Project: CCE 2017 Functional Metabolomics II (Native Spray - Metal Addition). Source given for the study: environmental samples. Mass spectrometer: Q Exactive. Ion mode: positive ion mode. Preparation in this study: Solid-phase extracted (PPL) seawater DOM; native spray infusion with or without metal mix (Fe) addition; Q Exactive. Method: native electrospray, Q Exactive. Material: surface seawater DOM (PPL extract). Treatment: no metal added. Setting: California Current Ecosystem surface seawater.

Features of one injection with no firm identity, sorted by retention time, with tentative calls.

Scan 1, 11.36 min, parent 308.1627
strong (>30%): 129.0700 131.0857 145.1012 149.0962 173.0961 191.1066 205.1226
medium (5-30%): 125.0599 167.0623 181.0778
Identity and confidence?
Small ions: 145.1012 C11H13+, 131.0857 C10H11+, 129.0700 C10H9+.

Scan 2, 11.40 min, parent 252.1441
strong (>30%): 104.1074 [C5H14NO+ (loss of C5H8O5)] 252.1441 [C10H22NO6+ (precursor)]
medium (5-30%): 132.1020 [C6H14NO2+ (loss of C4H8O4)] 174.1360 220.1414
weak (<5%): 86.0971 192.1387
What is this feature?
Likely formula C10H22NO6 ([M]+, ion C10H22NO6+).
Ranked candidates for C10H22NO6 [M]+: C[N+](C)(C)CCOC(=O)C(O)C(O)C(O)CO (in silico) 0.20; other 0.80

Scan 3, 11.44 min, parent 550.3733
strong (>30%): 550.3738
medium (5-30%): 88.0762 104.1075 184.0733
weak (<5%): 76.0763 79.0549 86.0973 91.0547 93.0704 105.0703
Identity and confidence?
Formula candidates: C31H52NO7+ (97% of fragment height). If C31H52NO7+: assigned ions: 105.0703 C8H9+, 104.1075 C5H14NO+, 93.0704 C7H9+, 91.0547 C7H7+, 88.0762 C4H10NO+, 86.0973 C5H12N+, 79.0549 C6H7+, 76.0763 C3H10NO+.

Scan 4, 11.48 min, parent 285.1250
strong (>30%): 225.1041 [C13H18ClO+ (loss of C2H4O2)] 253.0989 [C14H18ClO2+ (loss of CH4O)]
medium (5-30%): 143.0853 [C11H11+ (loss of C4H11ClO3)] 171.1168 [C13H15+ (loss of C2H7ClO3)] 175.1116 [C12H15O+ (loss of C3H7ClO2)] 189.1275 [C13H17O+ (loss of C2H5ClO2)] 199.1118 [C14H15O+ (loss of CH7ClO2)] 217.1222 [C14H17O2+ (loss of CH5ClO)]
weak (<5%): 129.0701 [C10H9+ (loss of C5H13ClO3)] 207.0935 [C13H16Cl+ (loss of C2H6O3)]
Best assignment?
Best ion formula, uncertain: C15H22ClO3+.

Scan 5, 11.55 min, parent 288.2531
strong (>30%): 88.0762 [C4H10NO+] 106.0866 [C4H12NO2+ (loss of C12H22O)] 200.1434 218.1540
medium (5-30%): 125.0963 [C8H13O+ (loss of C8H21NO2)] 146.0965 164.1074 167.1429 227.2007 [C14H27O2+ (loss of C2H7NO)] 288.2543 [C16H34NO3+ (precursor)]
Which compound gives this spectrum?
[M+H]+ of C16H33NO3; a weak lead is Lauryl diethanolamide, CCCCCCCCCCCC(=O)N(CCO)CCO or something close to it. Likely class: Fatty Acyls.
Ranked candidates for C16H33NO3 [M+H]+: Lauryl diethanolamide, CCCCCCCCCCCC(=O)N(CCO)CCO 0.65; other 0.35

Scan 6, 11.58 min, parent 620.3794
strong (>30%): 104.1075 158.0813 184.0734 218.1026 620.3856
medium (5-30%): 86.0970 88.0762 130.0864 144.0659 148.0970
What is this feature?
Formula candidates: C34H54NO9+ (88% of fragment height). If C34H54NO9+: fragment formulas: 218.1026 C9H16NO5+, 158.0813 C7H12NO3+.

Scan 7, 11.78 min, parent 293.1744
strong (>30%): 209.1173 [C12H17O3+ (loss of C5H8O)] 237.1122 [C13H17O4+ (loss of C4H8)]
medium (5-30%): 111.0445 [C6H7O2+ (loss of C11H18O2)] 153.0546 [C8H9O3+ (loss of C9H16O)] 181.0496 [C9H9O4+ (loss of C8H16)] 191.1069 [C12H15O2+ (loss of C5H10O2)] 195.1014 [C11H15O3+ (loss of C6H10O)] 219.1016 [C13H15O3+ (loss of C4H10O)] 265.1797 [C16H25O3+ (loss of CO)] 293.1746 [C17H25O4+ (precursor)]
Identity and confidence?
Likely formula C17H24O4 ([M+H]+, ion C17H25O4+).

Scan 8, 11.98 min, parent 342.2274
strong (>30%): 209.1173 [C12H17O3+ (loss of C6H15NO2)] 237.1121 293.1747 [C17H25O4+ (loss of CH7NO)] 325.2010 [C18H29O5+ (loss of NH3)]
medium (5-30%): 269.1383 [C14H21O5+ (loss of C4H11N)]
weak (<5%): 153.0552 181.0501 [C9H9O4+ (loss of C9H23NO)] 265.1808
Identity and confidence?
Likely formula C18H28O5 ([M+NH4]+, ion C18H32NO5+).

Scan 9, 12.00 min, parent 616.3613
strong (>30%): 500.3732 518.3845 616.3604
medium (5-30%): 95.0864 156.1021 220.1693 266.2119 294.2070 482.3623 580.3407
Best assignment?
Formula candidates: C31H55NO9P+ (91% of fragment height). Top candidate: [M+H]+ of C31H54NO9P. If C31H55NO9P+: main product ions: 580.3407 C31H51NO7P+, 518.3845 C31H52NO5+, 294.2070 C17H28NO3+, 266.2119 C16H28NO2+, 156.1021 C8H14NO2+, 95.0864 C7H11+. Losses from the precursor: 2 H2O to 580.3407, H3PO4 to 518.3845.

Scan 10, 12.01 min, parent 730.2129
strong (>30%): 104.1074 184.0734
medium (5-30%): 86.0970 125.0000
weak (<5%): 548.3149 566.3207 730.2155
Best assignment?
Small ions: 104.1074 C5H14NO+, 86.0970 C5H12N+.

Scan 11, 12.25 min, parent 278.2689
strong (>30%): 162.0996 185.1902 [C12H25O+ (loss of C3H11NO2)] 261.2424 [C15H33O3+ (loss of NH3)]
medium (5-30%): 83.0859 [C6H11+ (loss of C9H25NO3)] 85.1020 [C6H13+ (loss of C9H23NO3)] 89.0602 107.0704 [C4H11O3+ (loss of C11H25N)] 125.1327 [C9H17+ (loss of C6H19NO3)] 204.1103 222.1210
What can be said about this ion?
Best ion formula, uncertain: C15H36NO3+.

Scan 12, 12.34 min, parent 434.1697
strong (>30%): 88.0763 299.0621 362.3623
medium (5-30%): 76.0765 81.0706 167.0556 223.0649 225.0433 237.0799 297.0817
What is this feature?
Small ions: 88.0763 C4H10NO+, 81.0706 C6H9+, 76.0765 C3H10NO+.

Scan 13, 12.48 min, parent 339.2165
strong (>30%): 219.1016 223.1329 [C13H19O3+ (loss of C6H12O2)] 251.1277 [C14H19O4+ (loss of C5H12O)] 283.1539 [C15H23O5+ (loss of C4H8)]
medium (5-30%): 149.0962 [C10H13O+ (loss of C9H18O4)] 163.1118 [C11H15O+ (loss of C8H16O4)] 177.0912 [C11H13O2+ (loss of C8H18O3)] 191.1068 [C12H15O2+ (loss of C7H16O3)] 279.1957 [C17H27O3+ (loss of C2H4O2)] 339.2171 [C19H31O5+ (precursor)]
Annotation?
Likely formula C19H30O5 ([M+H]+, ion C19H31O5+).

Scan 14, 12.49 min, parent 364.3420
strong (>30%): 76.0764 88.0762 319.2855 [C18H39O4+ (loss of C2H7N)]
medium (5-30%): 93.0703 [C7H9+] 95.0859 [C7H11+] 105.0706 [C8H9+] 131.0858 175.1118 243.2320 315.1952
Identity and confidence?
Best ion formula, uncertain: C20H46NO4+.

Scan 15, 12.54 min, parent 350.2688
strong (>30%): 76.0765 89.0603 117.0703 [C9H9+] 131.0857 [C10H11+] 151.0966
medium (5-30%): 85.1018 [C6H13+] 91.0548 [C7H7+] 129.0699 [C10H9+] 145.1012 [C11H13+] 333.3008
What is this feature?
Ion formula C21H36NO3+; adduct and structure open.
